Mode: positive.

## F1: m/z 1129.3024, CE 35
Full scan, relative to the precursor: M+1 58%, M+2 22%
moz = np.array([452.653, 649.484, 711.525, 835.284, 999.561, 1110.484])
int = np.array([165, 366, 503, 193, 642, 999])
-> Best ion formula, uncertain: C52H57O28+. Another ion of the same compound would help confirm this. Some main peaks are unassigned, so the spectrum may be mixed. Retention 45.7 min.

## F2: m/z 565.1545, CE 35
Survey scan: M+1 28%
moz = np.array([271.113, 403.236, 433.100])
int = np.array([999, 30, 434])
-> Ion formula C26H29O14+; adduct and structure open. A better scan would help confirm this. Retention 45.6 min.

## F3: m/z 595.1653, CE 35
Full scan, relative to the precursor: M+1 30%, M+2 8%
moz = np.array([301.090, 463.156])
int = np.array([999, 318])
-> Best ion formula, uncertain: C27H31O15+. A better scan would help confirm this. Retention 46.0 min.

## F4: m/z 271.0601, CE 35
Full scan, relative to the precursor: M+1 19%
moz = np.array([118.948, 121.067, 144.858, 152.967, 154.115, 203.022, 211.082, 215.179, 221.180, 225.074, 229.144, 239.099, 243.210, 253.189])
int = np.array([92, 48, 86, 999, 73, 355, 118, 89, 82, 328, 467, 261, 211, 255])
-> Best ion formula, uncertain: C15H11O5+. Possibly formed in the source. Some main peaks are unassigned, so the spectrum may be mixed. Retention 45.9 min.

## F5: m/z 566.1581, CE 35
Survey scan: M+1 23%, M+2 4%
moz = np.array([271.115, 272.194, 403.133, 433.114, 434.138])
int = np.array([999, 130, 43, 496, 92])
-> Best ion formula, uncertain: C26H29O14+. What was isolated is the M+1 isotope of that ion. Retention 45.7 min.

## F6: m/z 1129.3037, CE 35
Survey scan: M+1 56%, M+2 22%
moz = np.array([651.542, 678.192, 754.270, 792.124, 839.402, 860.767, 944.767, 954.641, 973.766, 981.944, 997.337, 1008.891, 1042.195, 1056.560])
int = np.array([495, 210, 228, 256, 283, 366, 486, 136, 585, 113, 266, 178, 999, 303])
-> Best ion formula, uncertain: C52H57O28+. Another ion of the same compound would help confirm this. Some main peaks are unassigned, so the spectrum may be mixed. Retention 45.8 min.

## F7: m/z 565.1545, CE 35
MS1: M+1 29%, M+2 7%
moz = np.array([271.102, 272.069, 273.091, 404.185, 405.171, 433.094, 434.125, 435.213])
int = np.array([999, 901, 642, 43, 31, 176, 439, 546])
assignment = ["C9H19O9+", "C15H12O5+•", "C19H13O2+", "", "", "C24H17O8+ loss of C2H12O6", "", ""]
-> Best ion formula, uncertain: C26H29O14+. (p = 0.78). Retention 45.3 min.
Possible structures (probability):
- Apiin, O=c1cc(-c2ccc(O)cc2)oc2cc(OC3OC(CO)C(O)C(O)C3OC3OCC(O)(CO)C3O)cc(O)c12 as [M+H]+ (0.29)
- Pelargonidin 3-lathyroside, OCC1OC(Oc2cc3c(O)cc(O)cc3[o+]c2-c2ccc(O)cc2)C(OC2OCC(O)C(O)C2O)C(O)C1O as [M]+ (0.05)
- COc1c(OCO)ccc2c1OC1c3ccc(OC4OC(COC(=O)CC(=O)O)C(O)C(O)C4O)cc3OCC21 as [M+H]+ (0.03)
- not listed (0.63)

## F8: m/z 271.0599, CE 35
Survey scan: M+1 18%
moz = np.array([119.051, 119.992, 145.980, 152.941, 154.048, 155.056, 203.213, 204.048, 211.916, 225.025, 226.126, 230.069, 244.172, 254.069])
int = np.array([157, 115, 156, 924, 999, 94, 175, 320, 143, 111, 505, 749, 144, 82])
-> Best ion formula, uncertain: C15H11O5+. A better scan would help confirm this. Retention 45.6 min.

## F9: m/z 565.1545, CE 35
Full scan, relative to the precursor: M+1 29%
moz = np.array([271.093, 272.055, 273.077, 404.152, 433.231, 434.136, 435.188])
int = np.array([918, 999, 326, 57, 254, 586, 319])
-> Ion formula C26H29O14+; adduct and structure open. A better scan would help confirm this. Retention 45.7 min.

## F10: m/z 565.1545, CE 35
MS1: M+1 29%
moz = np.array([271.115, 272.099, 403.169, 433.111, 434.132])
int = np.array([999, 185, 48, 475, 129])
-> Best ion formula, uncertain: C26H29O14+. A better scan would help confirm this. Retention 45.7 min.

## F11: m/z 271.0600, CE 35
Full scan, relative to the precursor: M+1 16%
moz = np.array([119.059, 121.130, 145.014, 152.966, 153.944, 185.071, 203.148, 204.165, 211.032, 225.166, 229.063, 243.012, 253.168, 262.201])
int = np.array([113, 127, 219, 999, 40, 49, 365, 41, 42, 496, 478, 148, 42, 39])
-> Best ion formula, uncertain: C15H11O5+. A better scan would help confirm this. Some main peaks are unassigned, so the spectrum may be mixed. Retention 45.4 min.

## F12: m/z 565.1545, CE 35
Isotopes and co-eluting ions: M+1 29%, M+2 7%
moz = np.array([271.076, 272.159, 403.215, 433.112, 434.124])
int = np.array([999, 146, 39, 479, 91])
assignment = ["C19H11O2+", "", "", "C21H21O10+ loss of C5H8O4", ""]
-> Best ion formula, uncertain: C26H29O14+. (p = 0.79). Retention 45.3 min.
Possible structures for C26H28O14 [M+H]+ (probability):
- Ficuflavoside, O=c1cc(-c2ccc(O)cc2)oc2c(C3OC(CO)C(O)C(O)C3OC3OCC(O)(CO)C3O)c(O)cc(O)c12 (0.13)
- O=c1c(-c2ccc(O)cc2)coc2c(C3OC(CO)C(O)C(OC4OCC(O)C(O)C4O)C3O)c(O)cc(O)c12 (0.05)
- Genistein 7-O-glucoside-4'-O-apioside, O=c1c(-c2ccc(OC3OCC(O)(CO)C3O)cc2)coc2cc(OC3OC(CO)C(O)C(O)C3O)cc(O)c12 (0.05)
- not listed (0.77)

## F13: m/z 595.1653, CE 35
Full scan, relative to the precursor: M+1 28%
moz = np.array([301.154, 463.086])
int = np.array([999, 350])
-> Best ion formula, uncertain: C27H31O15+. A better scan would help confirm this. Some main peaks are unassigned, so the spectrum may be mixed. Retention 45.9 min.

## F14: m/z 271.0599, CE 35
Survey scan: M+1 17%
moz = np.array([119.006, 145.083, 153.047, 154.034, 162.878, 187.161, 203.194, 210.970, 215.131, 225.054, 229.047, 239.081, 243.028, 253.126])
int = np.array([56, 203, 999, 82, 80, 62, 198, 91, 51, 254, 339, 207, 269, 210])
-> Best ion formula, uncertain: C15H11O5+. Some main peaks are unassigned, so the spectrum may be mixed. Retention 45.8 min.

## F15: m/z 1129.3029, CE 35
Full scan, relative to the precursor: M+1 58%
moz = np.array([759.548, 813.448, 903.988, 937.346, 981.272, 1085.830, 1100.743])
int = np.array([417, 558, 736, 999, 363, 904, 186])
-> Best ion formula, uncertain: C52H57O28+. Another ion of the same compound would help confirm this. Some main peaks are unassigned, so the spectrum may be mixed. Retention 45.7 min.

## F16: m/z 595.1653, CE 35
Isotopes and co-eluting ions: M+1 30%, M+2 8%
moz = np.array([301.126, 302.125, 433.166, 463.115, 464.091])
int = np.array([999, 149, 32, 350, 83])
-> Best ion formula, uncertain: C27H31O15+. A better scan would help confirm this. Retention 46.0 min.

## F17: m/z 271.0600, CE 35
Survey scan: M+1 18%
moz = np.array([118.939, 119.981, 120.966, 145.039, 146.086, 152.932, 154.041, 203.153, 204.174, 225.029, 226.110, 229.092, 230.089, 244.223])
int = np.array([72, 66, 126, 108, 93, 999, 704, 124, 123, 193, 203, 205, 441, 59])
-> Best ion formula, uncertain: C15H11O5+. A better scan would help confirm this. Retention 45.5 min.

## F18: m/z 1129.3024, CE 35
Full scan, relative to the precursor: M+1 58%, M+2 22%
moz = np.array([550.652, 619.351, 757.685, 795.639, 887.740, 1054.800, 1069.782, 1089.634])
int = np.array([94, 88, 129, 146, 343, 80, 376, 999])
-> Best ion formula, uncertain: C52H57O28+. Another ion of the same compound would help confirm this. Some main peaks are unassigned, so the spectrum may be mixed. Retention 45.7 min.

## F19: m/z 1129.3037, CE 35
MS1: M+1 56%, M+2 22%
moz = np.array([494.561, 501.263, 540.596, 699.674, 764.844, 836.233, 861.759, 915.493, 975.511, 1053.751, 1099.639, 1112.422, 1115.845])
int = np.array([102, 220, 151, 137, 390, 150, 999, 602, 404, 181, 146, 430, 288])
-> Best ion formula, uncertain: C52H57O28+. Another ion of the same compound would help confirm this. Some main peaks are unassigned, so the spectrum may be mixed. Retention 45.8 min.

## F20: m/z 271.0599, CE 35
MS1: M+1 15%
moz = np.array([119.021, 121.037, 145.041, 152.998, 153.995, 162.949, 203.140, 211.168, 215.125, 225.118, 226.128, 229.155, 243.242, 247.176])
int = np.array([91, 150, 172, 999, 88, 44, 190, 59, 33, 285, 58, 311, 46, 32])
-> Best ion formula, uncertain: C15H11O5+. A better scan would help confirm this. Retention 45.3 min.

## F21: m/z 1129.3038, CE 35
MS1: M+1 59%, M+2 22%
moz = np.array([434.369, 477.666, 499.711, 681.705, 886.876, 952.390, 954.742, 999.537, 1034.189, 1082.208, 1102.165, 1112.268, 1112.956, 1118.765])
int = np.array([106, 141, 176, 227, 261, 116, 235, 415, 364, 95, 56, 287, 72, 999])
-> Ion formula C52H57O28+; adduct and structure open. Another ion of the same compound would help confirm this. Some main peaks are unassigned, so the spectrum may be mixed. Retention 45.8 min.

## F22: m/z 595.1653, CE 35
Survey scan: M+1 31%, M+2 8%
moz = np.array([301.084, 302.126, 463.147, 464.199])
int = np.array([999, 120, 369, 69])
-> Best ion formula, uncertain: C27H31O15+. A better scan would help confirm this. Retention 46.0 min.

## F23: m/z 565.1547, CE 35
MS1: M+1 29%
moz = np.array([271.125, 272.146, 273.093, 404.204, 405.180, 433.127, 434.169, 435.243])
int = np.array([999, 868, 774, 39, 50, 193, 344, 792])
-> Best ion formula, uncertain: C26H29O14+. A better scan would help confirm this. Some main peaks are unassigned, so the spectrum may be mixed. Retention 45.2 min.

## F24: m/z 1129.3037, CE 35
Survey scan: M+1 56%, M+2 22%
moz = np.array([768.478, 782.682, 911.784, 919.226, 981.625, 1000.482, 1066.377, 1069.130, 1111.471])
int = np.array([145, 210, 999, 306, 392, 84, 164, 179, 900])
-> Best ion formula, uncertain: C52H57O28+. Another ion of the same compound would help confirm this. Some main peaks are unassigned, so the spectrum may be mixed. Retention 45.8 min.

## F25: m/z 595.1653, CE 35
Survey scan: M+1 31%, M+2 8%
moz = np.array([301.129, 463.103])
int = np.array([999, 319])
assignment = ["C14H21O7+", "C25H19O9+ loss of C2H12O6"]
-> Best ion formula, uncertain: C27H31O15+. A better scan would help confirm this. (p = 0.87). Retention 46.0 min.

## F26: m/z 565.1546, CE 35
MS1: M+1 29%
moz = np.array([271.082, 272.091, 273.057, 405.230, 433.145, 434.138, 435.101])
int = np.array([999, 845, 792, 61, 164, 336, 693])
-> Best ion formula, uncertain: C26H29O14+. A better scan would help confirm this. Retention 45.8 min.

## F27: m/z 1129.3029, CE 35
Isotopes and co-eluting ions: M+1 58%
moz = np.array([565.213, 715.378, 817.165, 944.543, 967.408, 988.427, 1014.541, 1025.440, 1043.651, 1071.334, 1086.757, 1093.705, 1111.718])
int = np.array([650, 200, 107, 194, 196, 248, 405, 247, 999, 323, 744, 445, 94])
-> Best ion formula, uncertain: C52H57O28+. Another ion of the same compound would help confirm this. Some main peaks are unassigned, so the spectrum may be mixed. Retention 45.7 min.

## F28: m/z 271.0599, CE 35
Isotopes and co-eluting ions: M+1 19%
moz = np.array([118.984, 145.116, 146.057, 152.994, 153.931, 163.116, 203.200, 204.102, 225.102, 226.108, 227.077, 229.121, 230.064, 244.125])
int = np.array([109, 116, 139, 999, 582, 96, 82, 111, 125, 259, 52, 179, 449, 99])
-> Best ion formula, uncertain: C15H11O5+. A better scan would help confirm this. Retention 45.5 min.

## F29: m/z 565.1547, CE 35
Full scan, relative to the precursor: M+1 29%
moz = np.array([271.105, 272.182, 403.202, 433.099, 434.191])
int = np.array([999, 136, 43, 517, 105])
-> Best ion formula, uncertain: C26H29O14+. A better scan would help confirm this. Some main peaks are unassigned, so the spectrum may be mixed. Retention 45.2 min.

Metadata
Listed for the study as a whole: Petroselinum crispum, blank sample
MS platform: LTQ-FT (Thermo Fisher Scientific)
This injection: cultivar: Paramount; organism: Petroselinum crispum; tissue: root
Project: LC-MS analysis of parsley
